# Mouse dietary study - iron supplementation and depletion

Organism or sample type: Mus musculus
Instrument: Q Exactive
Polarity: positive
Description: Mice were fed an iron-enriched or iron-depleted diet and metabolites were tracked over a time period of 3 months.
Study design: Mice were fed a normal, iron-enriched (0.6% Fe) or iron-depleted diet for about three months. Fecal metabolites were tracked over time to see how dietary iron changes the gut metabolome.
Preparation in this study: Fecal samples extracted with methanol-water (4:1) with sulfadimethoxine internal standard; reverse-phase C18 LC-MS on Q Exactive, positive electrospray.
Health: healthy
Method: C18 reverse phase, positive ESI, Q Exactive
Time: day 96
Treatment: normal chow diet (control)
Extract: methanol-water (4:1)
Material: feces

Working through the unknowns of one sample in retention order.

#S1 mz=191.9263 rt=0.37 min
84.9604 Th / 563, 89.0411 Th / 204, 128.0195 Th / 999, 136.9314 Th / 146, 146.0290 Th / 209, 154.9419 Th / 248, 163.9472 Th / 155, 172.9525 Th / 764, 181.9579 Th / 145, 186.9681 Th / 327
No formula scored well. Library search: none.

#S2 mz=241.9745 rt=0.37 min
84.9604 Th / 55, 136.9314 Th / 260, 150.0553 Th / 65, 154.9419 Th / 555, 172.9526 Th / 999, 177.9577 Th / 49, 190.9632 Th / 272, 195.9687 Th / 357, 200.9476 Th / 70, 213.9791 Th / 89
Likely inorganic or metal-containing ion. (p = 0.80)

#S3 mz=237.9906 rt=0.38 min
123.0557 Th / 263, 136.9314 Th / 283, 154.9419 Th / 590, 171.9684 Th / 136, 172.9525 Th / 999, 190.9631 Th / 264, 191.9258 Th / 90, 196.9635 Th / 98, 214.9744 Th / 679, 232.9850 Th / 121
Likely inorganic or metal-containing ion. (p = 0.65)

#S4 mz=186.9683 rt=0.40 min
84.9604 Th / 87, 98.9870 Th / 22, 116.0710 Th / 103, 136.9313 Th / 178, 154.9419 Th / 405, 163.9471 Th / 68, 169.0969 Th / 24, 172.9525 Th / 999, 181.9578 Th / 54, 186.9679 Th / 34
Likely inorganic or metal-containing ion. (p = 0.80)

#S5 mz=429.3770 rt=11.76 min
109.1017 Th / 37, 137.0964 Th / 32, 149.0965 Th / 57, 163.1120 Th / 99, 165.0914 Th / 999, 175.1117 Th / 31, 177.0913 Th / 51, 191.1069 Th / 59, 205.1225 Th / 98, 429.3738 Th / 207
By mass alone: 163.1120 C11H15O+, 149.0965 C10H13O+. Ranked ion formulas (unconfirmed): C26H53O2S+, score 0.11. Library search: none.

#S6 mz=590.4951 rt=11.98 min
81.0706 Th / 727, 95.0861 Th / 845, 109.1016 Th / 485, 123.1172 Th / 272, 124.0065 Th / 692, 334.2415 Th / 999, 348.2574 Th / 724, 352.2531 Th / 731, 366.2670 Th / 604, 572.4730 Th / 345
By mass alone: 123.1172 C9H15+, 109.1016 C8H13+, 95.0861 C7H11+, 81.0706 C6H9+. No formula scored well. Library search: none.

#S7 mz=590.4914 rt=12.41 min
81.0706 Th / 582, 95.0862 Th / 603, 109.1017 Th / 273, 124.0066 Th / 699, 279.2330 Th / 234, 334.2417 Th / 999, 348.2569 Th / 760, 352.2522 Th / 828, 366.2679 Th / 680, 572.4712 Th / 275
By mass alone: 109.1017 C8H13+, 95.0862 C7H11+, 81.0706 C6H9+. No formula scored well. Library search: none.

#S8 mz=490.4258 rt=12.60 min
83.0862 Th / 77 (C6H11+), 97.1020 Th / 68 (C7H13+), 111.1174 Th / 58 (C8H15+), 147.0808 Th / 84 (C10H11O+), 165.0912 Th / 334 (C10H13O2+), 166.0947 Th / 153, 207.1019 Th / 999 (C12H15O3+), 208.1053 Th / 639, 432.3920 Th / 71, 474.4028 Th / 209
Tentatively alpha-TOCHOPHERYL ACETATE, CC(=O)Oc1c(C)c(C)c2c(c1C)CCC(C)(CCCC(C)CCCC(C)CCCC(C)C)O2 or a related isomer (C31H52O3, [M+NH4]+). Class: Prenol lipids. (p = 0.57).
Candidates for C31H52O3 [M+NH4]+, with the chance of each: alpha-TOCHOPHERYL ACETATE, CC(=O)Oc1c(C)c(C)c2c(c1C)CCC(C)(CCCC(C)CCCC(C)CCCC(C)C)O2 (57%) | CCCCCCCCCCCCCCCCC1(C)CCc2c(C)c(OC(C)=O)c(C)c(C)c2O1 (5%) | CC(=O)Oc1c(C)c(C)c2c(c1C)CCC(C)(CCCCC(C)CCCC(C)CCC(C)C)O2 (4%) | CCC(C)CCCC(C)CCCC(C)CCC1(C)CCc2c(C)c(OC(C)=O)c(C)c(C)c2O1 (3%) | CCC(CCCC(C)CCCC(C)C)CCC1(C)CCc2c(C)c(OC(C)=O)c(C)c(C)c2O1 (3%) | not listed (28%)

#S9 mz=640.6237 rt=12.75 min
95.0862 Th / 130 (C7H11+), 264.2690 Th / 533 (C18H34N+), 265.2523 Th / 128, 282.2796 Th / 596 (C18H36NO+), 300.2903 Th / 403 (C18H38NO2+), 318.3009 Th / 153 (C18H40NO3+), 340.3580 Th / 198 (C22H46NO+), 604.5999 Th / 138, 622.6148 Th / 999 (C40H80NO3+ (loss of H2O)), 640.6211 Th / 151 (C40H82NO4+ (precursor))
Probably Cer 40:0;O3, C40H81NO4, as [M+H]+. (p = 0.76)

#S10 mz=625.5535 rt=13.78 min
115.0871 Th / 999 (C5H11N2O+), 116.0710 Th / 108 (C5H10NO2+), 200.9523 Th / 104, 251.2363 Th / 43, 347.3055 Th / 90, 365.3169 Th / 323 (C22H41N2O2+), 366.3006 Th / 80 (C22H40NO3+), 383.3272 Th / 168 (C22H43N2O3+), 607.5414 Th / 51 (C37H71N2O4+ (loss of H2O)), 625.5537 Th / 277 (C37H73N2O5+ (precursor))
Ion C37H73N2O5+, likely [M+H]+ of C37H72N2O5; structure open. Class: Carboxylic acids and derivatives. (p = 0.96).
Candidates for C37H72N2O5 [M+H]+, with the chance of each: Ornithine-containing lipid, CC(C)CCCCCCCCCCCC(=O)OC(CCCCCCCCCCCC(C)C)CC(=O)NC(CCCN)C(=O)O (13%) | not listed (87%)
